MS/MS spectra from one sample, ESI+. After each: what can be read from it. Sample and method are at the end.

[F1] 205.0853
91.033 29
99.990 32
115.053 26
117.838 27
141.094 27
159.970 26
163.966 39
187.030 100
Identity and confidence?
Ion formula probably C12H13O3+. A better scan would help confirm this. Retention time: 735 s.

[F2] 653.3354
117.010 37
147.020 10 C5H8O3P+
189.031 15 C7H10O4P+
211.052 11 C10H12O3P+
241.062 16 C11H14O4P+
245.094 35 C11H18O4P+
259.013 7 C6H13O7P2+
267.114 4 C14H20O3P+
297.125 7 C15H22O4P+
323.177 21 C18H28O3P+
335.044 6 C12H17O7P2+
353.187 61 C19H30O4P+
361.096 14 C15H23O6P2+
369.182 6 C19H30O5P+
383.198 33 C20H32O5P+
391.106 52 C16H25O7P2+
401.208 18
417.158 22 C19H31O6P2+
447.169 100 C20H33O7P2+
653.336 54 C34H55O8P2+ (precursor)
Annotation?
Ion formula probably C34H55O8P2+. Confidence 0.57. Retention time: 702 s.

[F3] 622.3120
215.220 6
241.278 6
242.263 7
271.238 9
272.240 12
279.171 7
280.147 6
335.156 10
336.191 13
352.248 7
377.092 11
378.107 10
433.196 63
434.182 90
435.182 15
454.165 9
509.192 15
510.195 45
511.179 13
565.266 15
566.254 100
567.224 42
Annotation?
Ion formula C33H51O7P2+; adduct and structure open. The selected precursor is its M+1 isotope peak. Retention time: 721 s.

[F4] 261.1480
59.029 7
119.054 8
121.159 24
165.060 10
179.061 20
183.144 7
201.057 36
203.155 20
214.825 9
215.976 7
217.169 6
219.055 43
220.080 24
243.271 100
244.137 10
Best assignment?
Ion formula probably C16H21O3+. A better scan would help confirm this. Much of the strong signal is not assigned to this ion. Retention time: 696 s.

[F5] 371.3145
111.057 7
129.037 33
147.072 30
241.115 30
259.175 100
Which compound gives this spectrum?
Ion formula probably C22H43O4+. A better scan would help confirm this. Much of the strong signal is not assigned to this ion. Retention time: 712 s.

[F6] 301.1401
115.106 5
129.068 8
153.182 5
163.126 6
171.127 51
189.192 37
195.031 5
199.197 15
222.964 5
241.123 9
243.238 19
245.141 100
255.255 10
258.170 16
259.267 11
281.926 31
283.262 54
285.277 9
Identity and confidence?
Ion formula C16H22NaO4+; adduct and structure open. A better scan would help confirm this. Retention time: 708 s.

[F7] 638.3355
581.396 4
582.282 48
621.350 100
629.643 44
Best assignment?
Ion formula probably C33H54NO7P2+. This ion alone may not settle the call. Much of the strong signal is not assigned to this ion. Retention time: 743 s.

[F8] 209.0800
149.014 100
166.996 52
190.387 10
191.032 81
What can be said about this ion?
Ion formula C11H13O4+; adduct and structure open. A better scan would help confirm this. Much of the strong signal is not assigned to this ion. Retention time: 719 s.

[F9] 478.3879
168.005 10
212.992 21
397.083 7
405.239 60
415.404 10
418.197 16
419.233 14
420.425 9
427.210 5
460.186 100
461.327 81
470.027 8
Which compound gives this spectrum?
Ion formula probably C29H52NO4+. A better scan would help confirm this. Much of the strong signal is not assigned to this ion. Retention time: 709 s.

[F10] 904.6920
97.101 9 C7H13+
111.117 6 C8H15+
117.091 15 C6H13O2+
131.070 7 C6H11O3+
133.086 100 C6H13O3+
177.112 27 C8H17O4+
Identity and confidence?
Tentatively CCCCCCCCCCCCCCCCCCOCCOCCOCCOCCOCCOCCOCCOCCOCCOCCOCCOCCOCCOCCO or a related isomer (C46H94O15, [M+NH4]+). Confidence 0.60. Retention time: 673 s.
Candidates for C46H94O15 [M+NH4]+, with the chance of each: CCCCCCCCCCCCCCCCCCOCCOCCOCCOCCOCCOCCOCCOCCOCCOCCOCCOCCOCCOCCO, p=0.60; other, p=0.40

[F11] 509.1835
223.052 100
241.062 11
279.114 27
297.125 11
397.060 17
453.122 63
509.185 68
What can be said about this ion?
Likely metal adduct ion. Confidence 0.66. Retention time: 721 s.

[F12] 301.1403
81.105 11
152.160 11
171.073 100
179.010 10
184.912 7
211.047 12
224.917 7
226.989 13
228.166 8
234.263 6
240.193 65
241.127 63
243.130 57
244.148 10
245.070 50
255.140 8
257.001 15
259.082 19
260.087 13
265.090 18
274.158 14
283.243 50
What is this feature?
Ion formula C16H22NaO4+; adduct and structure open. This ion alone may not settle the call. Retention time: 686 s.

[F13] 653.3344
117.010 63
147.020 15 C5H8O3P+
159.020 6 C6H8O3P+
189.031 28 C7H10O4P+
211.052 16 C10H12O3P+
215.083 6 C10H16O3P+
241.062 28 C11H14O4P+
245.094 57 C11H18O4P+
259.013 11 C6H13O7P2+
267.114 6 C14H20O3P+
297.125 11 C15H22O4P+
323.177 26 C18H28O3P+
335.044 8 C12H17O7P2+
353.188 76 C19H30O4P+
361.096 21 C15H23O6P2+
369.182 7 C19H30O5P+
383.198 42 C20H32O5P+
391.107 62 C16H25O7P2+
401.208 20
417.159 24 C19H31O6P2+
447.169 100 C20H33O7P2+
653.337 38 C34H55O8P2+ (precursor)
Identity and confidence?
Ion formula probably C34H55O8P2+. Confidence 0.57. Retention time: 722 s.

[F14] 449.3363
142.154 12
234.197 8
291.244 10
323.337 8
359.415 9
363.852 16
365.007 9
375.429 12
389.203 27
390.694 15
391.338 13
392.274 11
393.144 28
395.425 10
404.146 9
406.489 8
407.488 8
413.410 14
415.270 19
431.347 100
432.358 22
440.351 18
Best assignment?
Ion formula probably C26H45N2O4+. A better scan would help confirm this. Much of the strong signal is not assigned to this ion. Retention time: 711 s.

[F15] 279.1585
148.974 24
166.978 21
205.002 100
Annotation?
Ion formula probably C16H23O4+. Much of the strong signal is not assigned to this ion. Retention time: 679 s.

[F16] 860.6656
97.101 9 C7H13+
111.117 7 C8H15+
117.091 14 C6H13O2+
131.070 6 C6H11O3+
133.086 100 C6H13O3+
175.096 4 C8H15O4+
177.112 28 C8H17O4+
Which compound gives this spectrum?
Tentatively CCCCCCCCCCCCCCCCCCOCCOCCOCCOCCOCCOCCOCCOCCOCCOCCOCCOCCOCCO or a related isomer (C44H90O14, [M+NH4]+). Class: Organooxygen compounds. Confidence 0.54. Retention time: 682 s.
Candidates for C44H90O14 [M+NH4]+, with the chance of each: CCCCCCCCCCCCCCCCCCOCCOCCOCCOCCOCCOCCOCCOCCOCCOCCOCCOCCOCCO, p=0.54; other, p=0.46

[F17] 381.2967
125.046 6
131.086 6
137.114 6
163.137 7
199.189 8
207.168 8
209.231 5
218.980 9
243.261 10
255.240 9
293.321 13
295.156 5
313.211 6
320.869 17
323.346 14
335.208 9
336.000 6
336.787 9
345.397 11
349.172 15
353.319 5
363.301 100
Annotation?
Ion formula probably C21H42NaO4+. A better scan would help confirm this. Retention time: 705 s.

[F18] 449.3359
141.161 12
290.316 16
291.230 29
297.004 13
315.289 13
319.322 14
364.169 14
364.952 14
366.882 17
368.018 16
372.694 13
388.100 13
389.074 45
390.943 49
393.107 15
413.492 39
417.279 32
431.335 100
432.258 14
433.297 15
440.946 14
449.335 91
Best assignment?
Ion formula probably C26H45N2O4+. A better scan would help confirm this. Much of the strong signal is not assigned to this ion. Retention time: 739 s.

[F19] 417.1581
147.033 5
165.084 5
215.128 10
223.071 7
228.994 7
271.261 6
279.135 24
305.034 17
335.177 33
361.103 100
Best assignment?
Ion formula probably C19H31O6P2+. A better scan would help confirm this. Much of the strong signal is not assigned to this ion. Retention time: 753 s.

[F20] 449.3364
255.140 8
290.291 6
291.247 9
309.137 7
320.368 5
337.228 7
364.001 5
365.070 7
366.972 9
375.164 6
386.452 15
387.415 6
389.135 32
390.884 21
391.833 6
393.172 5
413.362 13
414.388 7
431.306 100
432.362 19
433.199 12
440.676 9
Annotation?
Ion formula probably C26H45N2O4+. A better scan would help confirm this. Retention time: 662 s.

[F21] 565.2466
159.080 8 C11H11O+
193.041 6
213.164 6 C16H21+
215.143 27 C15H19O+
223.052 66 C11H12O3P+
241.062 7 C11H14O4P+
243.174 6 C17H23O+
271.205 31 C19H27O+
279.114 57 C15H20O3P+
297.125 8 C15H22O4P+
335.177 15 C19H28O3P+
377.091 7 C15H23O7P2+
397.060 11 C17H19O7P2+
453.122 57 C21H27O7P2+
509.185 100 C25H35O7P2+ (loss of C4H8)
565.247 25 C29H43O7P2+ (precursor)
What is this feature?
Ion formula probably C29H43O7P2+. Confidence 0.58. Retention time: 720 s.

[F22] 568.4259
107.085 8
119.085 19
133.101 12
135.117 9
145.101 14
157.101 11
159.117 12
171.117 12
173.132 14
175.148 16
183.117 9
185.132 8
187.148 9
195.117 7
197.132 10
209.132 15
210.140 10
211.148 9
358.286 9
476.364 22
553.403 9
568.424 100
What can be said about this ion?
Fragments with one fitting formula: 173.132 C13H17+, 171.117 C13H15+, 159.117 C12H15+, 157.101 C12H13+, 145.101 C11H13+, 135.117 C10H15+, 133.101 C10H13+, 119.085 C9H11+, 107.085 C8H11+. Ranked ion formulas (unconfirmed): C36H59NO2P+ 0.44. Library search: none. Retention time: 663 s.

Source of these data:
Species: Homo sapiens
Acquired on: LTQ Velos ETD
This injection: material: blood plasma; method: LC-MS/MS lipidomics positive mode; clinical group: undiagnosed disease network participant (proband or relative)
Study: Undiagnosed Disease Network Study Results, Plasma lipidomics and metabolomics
